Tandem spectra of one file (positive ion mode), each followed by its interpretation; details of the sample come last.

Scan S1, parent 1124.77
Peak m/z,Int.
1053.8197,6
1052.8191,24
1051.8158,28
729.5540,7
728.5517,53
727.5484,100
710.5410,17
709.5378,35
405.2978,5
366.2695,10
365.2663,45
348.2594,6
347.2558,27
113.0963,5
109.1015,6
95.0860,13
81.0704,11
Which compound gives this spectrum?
Small ions: 109.1015 C8H13+, 95.0860 C7H11+, 81.0704 C6H9+. RT = 10.2 min

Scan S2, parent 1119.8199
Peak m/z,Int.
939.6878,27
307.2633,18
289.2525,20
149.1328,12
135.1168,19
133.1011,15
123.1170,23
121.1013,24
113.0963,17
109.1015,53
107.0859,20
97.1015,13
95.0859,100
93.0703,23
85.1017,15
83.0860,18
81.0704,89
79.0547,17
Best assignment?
Small ions: 149.1328 C11H17+, 133.1011 C10H13+, 113.0963 C7H13O+, 109.1015 C8H13+, 107.0859 C8H11+, 97.1015 C7H13+, 95.0859 C7H11+, 93.0703 C7H9+, 85.1017 C6H13+, 83.0860 C6H11+, 81.0704 C6H9+, 79.0547 C6H7+. RT = 10.3 min

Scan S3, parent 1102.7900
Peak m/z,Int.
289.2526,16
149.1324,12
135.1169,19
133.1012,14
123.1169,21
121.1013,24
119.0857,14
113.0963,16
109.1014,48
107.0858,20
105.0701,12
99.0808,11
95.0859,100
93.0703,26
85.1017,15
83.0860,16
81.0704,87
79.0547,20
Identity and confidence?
Small ions: 149.1324 C11H17+, 133.1012 C10H13+, 119.0857 C9H11+, 113.0963 C7H13O+, 109.1014 C8H13+, 107.0858 C8H11+, 105.0701 C8H9+, 99.0808 C6H11O+, 95.0859 C7H11+, 93.0703 C7H9+, 85.1017 C6H13+, 83.0860 C6H11+, 81.0704 C6H9+, 79.0547 C6H7+. RT = 10.3 min

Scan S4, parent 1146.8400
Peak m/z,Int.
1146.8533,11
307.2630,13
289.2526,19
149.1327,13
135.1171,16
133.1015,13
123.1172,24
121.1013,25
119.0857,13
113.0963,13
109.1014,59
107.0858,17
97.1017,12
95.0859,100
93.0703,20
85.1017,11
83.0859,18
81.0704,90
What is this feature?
Small ions: 149.1327 C11H17+, 133.1015 C10H13+, 119.0857 C9H11+, 113.0963 C7H13O+, 109.1014 C8H13+, 107.0858 C8H11+, 97.1017 C7H13+, 95.0859 C7H11+, 93.0703 C7H9+, 85.1017 C6H13+, 83.0859 C6H11+, 81.0704 C6H9+. RT = 10.3 min

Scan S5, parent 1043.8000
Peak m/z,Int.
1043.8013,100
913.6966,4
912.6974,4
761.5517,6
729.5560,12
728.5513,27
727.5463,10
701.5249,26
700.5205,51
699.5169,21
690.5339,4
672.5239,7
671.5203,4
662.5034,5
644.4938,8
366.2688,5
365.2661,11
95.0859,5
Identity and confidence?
Small ions: 95.0859 C7H11+. RT = 10.2 min

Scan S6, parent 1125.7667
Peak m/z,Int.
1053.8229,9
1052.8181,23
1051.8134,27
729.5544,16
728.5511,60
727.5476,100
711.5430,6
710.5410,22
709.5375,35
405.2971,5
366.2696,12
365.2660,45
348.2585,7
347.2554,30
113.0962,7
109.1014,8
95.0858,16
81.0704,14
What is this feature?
Small ions: 113.0962 C7H13O+, 109.1014 C8H13+, 95.0858 C7H11+, 81.0704 C6H9+. RT = 10.4 min

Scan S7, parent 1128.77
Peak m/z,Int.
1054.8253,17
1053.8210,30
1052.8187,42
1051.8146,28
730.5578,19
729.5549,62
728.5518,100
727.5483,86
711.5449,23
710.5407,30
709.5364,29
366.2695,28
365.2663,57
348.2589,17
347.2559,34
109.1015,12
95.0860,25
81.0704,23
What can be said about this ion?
Small ions: 109.1015 C8H13+, 95.0860 C7H11+, 81.0704 C6H9+. RT = 10.3 min

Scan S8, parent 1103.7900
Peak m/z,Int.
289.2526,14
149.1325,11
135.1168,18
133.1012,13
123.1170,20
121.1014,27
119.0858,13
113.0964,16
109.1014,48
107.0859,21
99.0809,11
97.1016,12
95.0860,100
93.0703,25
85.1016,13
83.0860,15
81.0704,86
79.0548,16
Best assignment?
Small ions: 149.1325 C11H17+, 133.1012 C10H13+, 119.0858 C9H11+, 113.0964 C7H13O+, 109.1014 C8H13+, 107.0859 C8H11+, 99.0809 C6H11O+, 97.1016 C7H13+, 95.0860 C7H11+, 93.0703 C7H9+, 85.1016 C6H13+, 83.0860 C6H11+, 81.0704 C6H9+, 79.0548 C6H7+. RT = 10.3 min

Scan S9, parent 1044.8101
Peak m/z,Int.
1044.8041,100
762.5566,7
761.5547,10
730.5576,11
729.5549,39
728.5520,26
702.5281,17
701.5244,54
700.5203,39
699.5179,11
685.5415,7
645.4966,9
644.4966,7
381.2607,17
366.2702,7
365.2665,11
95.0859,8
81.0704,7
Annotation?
Small ions: 95.0859 C7H11+, 81.0704 C6H9+. RT = 10.4 min

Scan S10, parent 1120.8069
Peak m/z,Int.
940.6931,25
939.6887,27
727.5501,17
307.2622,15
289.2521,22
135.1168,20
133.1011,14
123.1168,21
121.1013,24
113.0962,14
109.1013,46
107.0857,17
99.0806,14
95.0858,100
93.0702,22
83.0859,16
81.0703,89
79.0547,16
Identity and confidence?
Small ions: 133.1011 C10H13+, 113.0962 C7H13O+, 109.1013 C8H13+, 107.0857 C8H11+, 99.0806 C6H11O+, 95.0858 C7H11+, 93.0702 C7H9+, 83.0859 C6H11+, 81.0703 C6H9+, 79.0547 C6H7+. RT = 10.2 min

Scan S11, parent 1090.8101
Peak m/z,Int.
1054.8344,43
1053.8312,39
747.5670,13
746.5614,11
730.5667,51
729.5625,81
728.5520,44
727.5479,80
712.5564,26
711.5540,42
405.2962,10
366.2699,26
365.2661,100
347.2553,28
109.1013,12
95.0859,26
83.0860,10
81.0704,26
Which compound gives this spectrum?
Small ions: 109.1013 C8H13+, 95.0859 C7H11+, 83.0860 C6H11+, 81.0704 C6H9+. RT = 10.6 min

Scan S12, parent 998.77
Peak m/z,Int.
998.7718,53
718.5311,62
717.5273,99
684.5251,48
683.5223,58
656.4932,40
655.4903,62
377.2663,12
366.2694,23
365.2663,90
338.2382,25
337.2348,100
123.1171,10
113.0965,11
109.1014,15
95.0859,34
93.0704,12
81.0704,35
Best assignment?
Small ions: 113.0965 C7H13O+, 109.1014 C8H13+, 95.0859 C7H11+, 93.0704 C7H9+, 81.0704 C6H9+. RT = 10.2 min

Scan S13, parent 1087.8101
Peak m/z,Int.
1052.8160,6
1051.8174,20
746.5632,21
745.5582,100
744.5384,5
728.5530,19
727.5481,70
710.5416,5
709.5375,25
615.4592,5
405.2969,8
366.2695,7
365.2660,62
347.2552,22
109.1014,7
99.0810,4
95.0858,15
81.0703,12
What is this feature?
Small ions: 109.1014 C8H13+, 95.0858 C7H11+, 81.0703 C6H9+. RT = 10.4 min

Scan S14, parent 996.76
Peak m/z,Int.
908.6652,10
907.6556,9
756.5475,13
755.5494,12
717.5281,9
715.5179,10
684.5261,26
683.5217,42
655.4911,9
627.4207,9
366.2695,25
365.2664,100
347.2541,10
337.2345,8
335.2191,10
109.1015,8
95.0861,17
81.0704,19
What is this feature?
Small ions: 109.1015 C8H13+, 95.0861 C7H11+, 81.0704 C6H9+. RT = 10.4 min

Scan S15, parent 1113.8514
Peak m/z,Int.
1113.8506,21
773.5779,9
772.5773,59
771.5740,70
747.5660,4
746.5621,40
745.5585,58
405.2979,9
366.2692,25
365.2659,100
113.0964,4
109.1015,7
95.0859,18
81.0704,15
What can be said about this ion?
Small ions: 109.1015 C8H13+, 95.0859 C7H11+, 81.0704 C6H9+. RT = 10.5 min

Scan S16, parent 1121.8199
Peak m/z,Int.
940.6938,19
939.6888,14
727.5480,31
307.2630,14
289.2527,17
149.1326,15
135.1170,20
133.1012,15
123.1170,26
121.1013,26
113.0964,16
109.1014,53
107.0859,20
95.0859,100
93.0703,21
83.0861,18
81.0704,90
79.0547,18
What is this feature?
Small ions: 149.1326 C11H17+, 133.1012 C10H13+, 113.0964 C7H13O+, 109.1014 C8H13+, 107.0859 C8H11+, 95.0859 C7H11+, 93.0703 C7H9+, 83.0861 C6H11+, 81.0704 C6H9+, 79.0547 C6H7+. RT = 10.3 min

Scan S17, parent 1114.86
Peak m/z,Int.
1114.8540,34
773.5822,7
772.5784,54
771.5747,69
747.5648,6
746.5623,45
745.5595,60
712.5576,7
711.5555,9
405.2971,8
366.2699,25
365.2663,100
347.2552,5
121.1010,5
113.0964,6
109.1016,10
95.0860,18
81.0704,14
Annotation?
Small ions: 113.0964 C7H13O+, 109.1016 C8H13+, 95.0860 C7H11+, 81.0704 C6H9+. RT = 10.5 min

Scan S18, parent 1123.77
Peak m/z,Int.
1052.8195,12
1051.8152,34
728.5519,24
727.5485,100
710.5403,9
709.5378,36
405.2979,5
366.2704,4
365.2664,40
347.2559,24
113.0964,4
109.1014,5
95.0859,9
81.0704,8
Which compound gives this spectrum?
Small ions: 95.0859 C7H11+, 81.0704 C6H9+. RT = 10.3 min

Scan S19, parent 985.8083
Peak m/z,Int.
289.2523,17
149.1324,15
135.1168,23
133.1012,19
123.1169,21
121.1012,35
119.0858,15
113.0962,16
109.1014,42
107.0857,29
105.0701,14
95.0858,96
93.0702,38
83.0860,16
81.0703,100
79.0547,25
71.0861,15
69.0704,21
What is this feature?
Small ions: 149.1324 C11H17+, 133.1012 C10H13+, 119.0858 C9H11+, 113.0962 C7H13O+, 109.1014 C8H13+, 107.0857 C8H11+, 105.0701 C8H9+, 95.0858 C7H11+, 93.0702 C7H9+, 83.0860 C6H11+, 81.0703 C6H9+, 79.0547 C6H7+, 71.0861 C5H11+, 69.0704 C5H9+. RT = 10.4 min

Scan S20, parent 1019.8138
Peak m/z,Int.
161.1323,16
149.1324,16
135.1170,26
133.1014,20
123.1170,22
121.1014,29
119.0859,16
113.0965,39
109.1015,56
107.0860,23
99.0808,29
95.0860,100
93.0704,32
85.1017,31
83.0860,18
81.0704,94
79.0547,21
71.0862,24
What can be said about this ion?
Small ions: 161.1323 C12H17+, 149.1324 C11H17+, 133.1014 C10H13+, 119.0859 C9H11+, 113.0965 C7H13O+, 109.1015 C8H13+, 107.0860 C8H11+, 99.0808 C6H11O+, 95.0860 C7H11+, 93.0704 C7H9+, 85.1017 C6H13+, 83.0860 C6H11+, 81.0704 C6H9+, 79.0547 C6H7+, 71.0862 C5H11+. RT = 10.4 min

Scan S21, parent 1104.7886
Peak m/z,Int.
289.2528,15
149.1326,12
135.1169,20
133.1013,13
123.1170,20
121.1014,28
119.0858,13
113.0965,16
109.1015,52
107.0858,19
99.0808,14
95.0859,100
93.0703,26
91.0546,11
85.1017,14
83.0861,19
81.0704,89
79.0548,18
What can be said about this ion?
Small ions: 149.1326 C11H17+, 133.1013 C10H13+, 119.0858 C9H11+, 113.0965 C7H13O+, 109.1015 C8H13+, 107.0858 C8H11+, 99.0808 C6H11O+, 95.0859 C7H11+, 93.0703 C7H9+, 91.0546 C7H7+, 85.1017 C6H13+, 83.0861 C6H11+, 81.0704 C6H9+, 79.0548 C6H7+. RT = 10.3 min

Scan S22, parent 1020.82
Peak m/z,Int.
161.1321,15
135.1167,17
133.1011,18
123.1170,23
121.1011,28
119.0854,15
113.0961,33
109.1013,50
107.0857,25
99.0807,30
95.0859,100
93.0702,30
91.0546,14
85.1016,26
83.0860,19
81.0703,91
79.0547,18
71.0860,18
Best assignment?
Small ions: 133.1011 C10H13+, 119.0854 C9H11+, 113.0961 C7H13O+, 109.1013 C8H13+, 107.0857 C8H11+, 99.0807 C6H11O+, 95.0859 C7H11+, 93.0702 C7H9+, 91.0546 C7H7+, 85.1016 C6H13+, 83.0860 C6H11+, 81.0703 C6H9+, 79.0547 C6H7+, 71.0860 C5H11+. RT = 10.4 min

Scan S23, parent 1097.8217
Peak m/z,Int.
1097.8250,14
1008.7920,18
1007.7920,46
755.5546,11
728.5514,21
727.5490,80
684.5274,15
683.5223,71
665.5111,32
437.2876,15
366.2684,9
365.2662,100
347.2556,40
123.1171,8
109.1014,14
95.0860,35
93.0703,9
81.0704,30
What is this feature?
Small ions: 109.1014 C8H13+, 95.0860 C7H11+, 93.0703 C7H9+, 81.0704 C6H9+. RT = 10.4 min

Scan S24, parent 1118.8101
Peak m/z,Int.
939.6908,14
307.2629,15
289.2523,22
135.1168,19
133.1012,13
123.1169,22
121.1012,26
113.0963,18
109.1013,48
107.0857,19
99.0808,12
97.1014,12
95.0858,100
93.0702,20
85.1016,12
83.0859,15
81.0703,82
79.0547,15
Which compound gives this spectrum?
Small ions: 133.1012 C10H13+, 113.0963 C7H13O+, 109.1013 C8H13+, 107.0857 C8H11+, 99.0808 C6H11O+, 97.1014 C7H13+, 95.0858 C7H11+, 93.0702 C7H9+, 85.1016 C6H13+, 83.0859 C6H11+, 81.0703 C6H9+, 79.0547 C6H7+. RT = 10.3 min

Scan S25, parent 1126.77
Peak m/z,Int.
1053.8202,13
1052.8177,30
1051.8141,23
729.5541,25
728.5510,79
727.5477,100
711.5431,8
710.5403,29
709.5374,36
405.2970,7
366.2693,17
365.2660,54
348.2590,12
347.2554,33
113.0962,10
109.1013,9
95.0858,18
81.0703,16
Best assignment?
Small ions: 113.0962 C7H13O+, 109.1013 C8H13+, 95.0858 C7H11+, 81.0703 C6H9+. RT = 10.3 min

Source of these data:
Source: Euphorbiaceae
Instrument: Q-Exactive Plus
Preparation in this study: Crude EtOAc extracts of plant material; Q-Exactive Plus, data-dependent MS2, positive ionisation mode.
Material: plant crude extract
Setting: New Caledonia
Extract: ethyl acetate
Method: Q-Exactive Plus, ddMS2, positive mode
Study: New Caledonian Euphorbiaceae part1
Tags: euphorbiaceae, new-caledonia
